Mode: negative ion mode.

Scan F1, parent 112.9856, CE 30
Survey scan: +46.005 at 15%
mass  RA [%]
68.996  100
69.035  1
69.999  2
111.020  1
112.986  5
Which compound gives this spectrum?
Tentatively Trifluoroacetic acid, O=C(O)C(F)(F)F (C2HF3O2, [M-H]-). It comes off at 1.1 min.
Possible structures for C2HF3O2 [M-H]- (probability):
  Trifluoroacetic acid, O=C(O)C(F)(F)F: 0.69
  something else: 0.31
Peak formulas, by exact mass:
  m/z 112.986 C2F3O2- (precursor)
  m/z 68.996 CF3- loss of CO2

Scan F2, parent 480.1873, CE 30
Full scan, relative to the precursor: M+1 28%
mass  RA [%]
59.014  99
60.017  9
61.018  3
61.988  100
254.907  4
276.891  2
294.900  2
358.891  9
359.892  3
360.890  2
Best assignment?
By mass alone: 59.014 C2H3O2-. Candidate ion formulas, none certain: C23H30NO10- (53% of fragment height). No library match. It comes off at 1.1 min.

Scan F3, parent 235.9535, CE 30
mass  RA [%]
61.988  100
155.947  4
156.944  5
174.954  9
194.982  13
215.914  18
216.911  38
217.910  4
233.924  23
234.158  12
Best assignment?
Reads as inorganic or metal-containing ion. It comes off at 1.1 min.

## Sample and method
Acquired on: Thermo Q Exactive Orbitrap
This injection: run type: blank
Data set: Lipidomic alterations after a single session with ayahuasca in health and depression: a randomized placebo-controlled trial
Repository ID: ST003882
